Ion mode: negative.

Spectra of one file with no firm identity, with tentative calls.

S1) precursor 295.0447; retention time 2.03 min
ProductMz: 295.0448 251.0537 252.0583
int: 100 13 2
ann: [precursor] [C12H11O6- loss of CO2] -
Annotation: Likely formula C13H12O8 ([M-H]-, ion C13H11O8-).

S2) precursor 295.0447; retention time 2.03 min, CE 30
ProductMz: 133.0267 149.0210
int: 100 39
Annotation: Tentative composition C13H11O8-. This scan alone may not settle the call. Some main peaks are unassigned, so the spectrum may be mixed.

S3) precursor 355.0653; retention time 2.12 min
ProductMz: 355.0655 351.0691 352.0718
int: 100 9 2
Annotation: Composition C15H15O10-; not identified further. This scan alone may not settle the call.

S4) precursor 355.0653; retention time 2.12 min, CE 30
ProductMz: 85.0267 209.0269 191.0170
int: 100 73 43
ann: - [C6H9O8-] [C6H7O7-]
Annotation: Composition C15H15O10-; not identified further.

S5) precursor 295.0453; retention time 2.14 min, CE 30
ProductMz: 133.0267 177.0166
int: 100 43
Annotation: Composition C13H11O8-; not identified further. This ion alone may not settle the call. Some main peaks are unassigned, so the spectrum may be mixed.

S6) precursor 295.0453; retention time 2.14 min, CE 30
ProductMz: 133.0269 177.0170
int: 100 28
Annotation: Composition C13H11O8-; not identified further. This ion alone may not settle the call. Some main peaks are unassigned, so the spectrum may be mixed.

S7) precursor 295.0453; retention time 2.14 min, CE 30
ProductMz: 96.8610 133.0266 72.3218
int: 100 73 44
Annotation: Tentative composition C13H11O8-. This scan alone may not settle the call. Some main peaks are unassigned, so the spectrum may be mixed.

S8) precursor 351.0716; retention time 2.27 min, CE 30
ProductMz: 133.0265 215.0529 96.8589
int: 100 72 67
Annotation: Tentative composition C16H15O9-. This scan alone may not settle the call. Some main peaks are unassigned, so the spectrum may be mixed.

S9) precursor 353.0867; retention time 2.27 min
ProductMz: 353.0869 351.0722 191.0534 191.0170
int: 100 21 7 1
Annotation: Tentative composition C16H17O9-. This scan alone may not settle the call.

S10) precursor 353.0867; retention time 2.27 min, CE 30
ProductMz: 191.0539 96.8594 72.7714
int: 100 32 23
ann: [C7H11O6-] - -
Annotation: Likely Chlorogenic Acid, O=C(C=Cc1ccc(O)c(O)c1)OC1CC(O)(C(=O)O)CC(O)C1O or a close isomer (C16H18O9, [M-H]-).
Ranked candidates for C16H18O9 [M-H]-: 18% Chlorogenic Acid, O=C(C=Cc1ccc(O)c(O)c1)OC1CC(O)(C(=O)O)CC(O)C1O | 82% none of these

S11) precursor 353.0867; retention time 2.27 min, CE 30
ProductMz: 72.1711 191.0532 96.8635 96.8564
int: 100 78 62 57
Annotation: Tentative composition C16H17O9-. Some main peaks are unassigned, so the spectrum may be mixed.

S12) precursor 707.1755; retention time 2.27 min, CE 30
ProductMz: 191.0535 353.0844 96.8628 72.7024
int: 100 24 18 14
ann: [C7H11O6-] [C16H17O9-] - -
Annotation: Tentative composition C32H35O18-. This ion alone may not settle the call.

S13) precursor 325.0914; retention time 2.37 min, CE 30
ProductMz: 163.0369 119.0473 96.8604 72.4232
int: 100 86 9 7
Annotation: Tentative composition C15H17O8-. This ion alone may not settle the call. Some main peaks are unassigned, so the spectrum may be mixed.

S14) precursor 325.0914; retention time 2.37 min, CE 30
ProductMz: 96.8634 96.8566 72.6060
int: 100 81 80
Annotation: Composition C15H17O8-; not identified further. This scan alone may not settle the call. Some main peaks are unassigned, so the spectrum may be mixed.

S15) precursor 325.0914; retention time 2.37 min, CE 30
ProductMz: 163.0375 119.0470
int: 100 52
ann: [C9H7O3-] -
Annotation: Likely formula C15H18O8 ([M-H]-, ion C15H17O8-).
Ranked candidates for C15H18O8 [M-H]-: 11% O=C(O)C=Cc1ccc(OC2OC(CO)C(O)C(O)C2O)cc1 | 10% Coumaroyl Hexoside, O=C(C=Cc1ccc(O)cc1)OC1OC(CO)C(O)C(O)C1O | 10% O=C(O)C=Cc1ccccc1OC1OC(CO)C(O)C(O)C1O | 69% none of these

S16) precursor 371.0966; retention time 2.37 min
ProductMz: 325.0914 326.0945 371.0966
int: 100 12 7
ann: [C15H17O8- loss of CH2O2] - [precursor]
Annotation: Tentative composition C16H19O10-.

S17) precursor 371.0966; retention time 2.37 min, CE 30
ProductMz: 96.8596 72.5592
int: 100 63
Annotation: Tentative composition C16H19O10-. This scan alone may not settle the call. Some main peaks are unassigned, so the spectrum may be mixed.

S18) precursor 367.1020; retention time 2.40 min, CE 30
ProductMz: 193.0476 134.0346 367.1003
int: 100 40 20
ann: [C10H9O4-] - [precursor]
Annotation: Likely 3-O-Feruloylquinic acid, COc1cc(C=CC(=O)OC2CC(O)(C(=O)O)CC(O)C2O)ccc1O or a close isomer (C17H20O9, [M-H]-). Likely class: Cinnamic acids and derivatives.
Ranked candidates for C17H20O9 [M-H]-: 18% 3-O-Feruloylquinic acid, COc1cc(C=CC(=O)OC2CC(O)(C(=O)O)CC(O)C2O)ccc1O | 4% COc1ccc(C=CC(=O)OC2CC(O)(C(=O)O)CC(O)C2O)cc1O | 4% COc1cc(C=CC(=O)OC2CC(O)(OC=O)CC(O)C2O)ccc1O | 74% none of these

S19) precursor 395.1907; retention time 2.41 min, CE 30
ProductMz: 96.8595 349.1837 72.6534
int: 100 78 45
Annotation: Tentative composition C17H31O10-. Some main peaks are unassigned, so the spectrum may be mixed.

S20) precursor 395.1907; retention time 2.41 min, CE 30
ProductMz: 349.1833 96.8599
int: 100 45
ann: [C16H29O8- loss of CH2O2] -
Annotation: Tentative composition C17H31O10-.

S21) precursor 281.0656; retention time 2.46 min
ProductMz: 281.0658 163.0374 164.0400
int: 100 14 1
ann: [precursor] [C9H7O3-] -
Annotation: Tentative composition C13H13O7-.

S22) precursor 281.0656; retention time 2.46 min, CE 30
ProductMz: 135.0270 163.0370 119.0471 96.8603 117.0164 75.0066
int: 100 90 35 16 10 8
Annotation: Tentative composition C13H13O7-. This scan alone may not settle the call. Some main peaks are unassigned, so the spectrum may be mixed.

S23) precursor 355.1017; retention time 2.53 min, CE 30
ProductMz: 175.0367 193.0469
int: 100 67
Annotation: Composition C16H19O9-; not identified further. This ion alone may not settle the call. Some main peaks are unassigned, so the spectrum may be mixed.

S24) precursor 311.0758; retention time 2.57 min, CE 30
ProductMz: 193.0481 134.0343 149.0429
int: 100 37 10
ann: [C10H9O4-] - [C5H9O5-]
Annotation: Likely formula C14H16O8 ([M-H]-, ion C14H15O8-).

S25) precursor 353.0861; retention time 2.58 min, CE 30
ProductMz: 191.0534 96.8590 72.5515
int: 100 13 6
ann: [C7H11O6-] - -
Annotation: Likely Chlorogenic Acid, O=C(C=Cc1ccc(O)c(O)c1)OC1CC(O)(C(=O)O)CC(O)C1O or a close isomer (C16H18O9, [M-H]-).
Ranked candidates for C16H18O9 [M-H]-: 18% Chlorogenic Acid, O=C(C=Cc1ccc(O)c(O)c1)OC1CC(O)(C(=O)O)CC(O)C1O | 82% none of these

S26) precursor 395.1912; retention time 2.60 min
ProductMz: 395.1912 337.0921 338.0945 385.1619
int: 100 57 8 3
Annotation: Tentative composition C17H31O10-. This scan alone may not settle the call.

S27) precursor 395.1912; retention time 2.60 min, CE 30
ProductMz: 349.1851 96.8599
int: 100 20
ann: [C16H29O8- loss of CH2O2] -
Annotation: Tentative composition C17H31O10-.

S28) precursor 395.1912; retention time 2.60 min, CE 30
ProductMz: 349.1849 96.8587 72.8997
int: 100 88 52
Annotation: Tentative composition C17H31O10-. Some main peaks are unassigned, so the spectrum may be mixed.

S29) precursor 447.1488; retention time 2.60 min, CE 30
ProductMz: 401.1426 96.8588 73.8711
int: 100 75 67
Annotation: Tentative composition C19H27O12-. Some main peaks are unassigned, so the spectrum may be mixed.
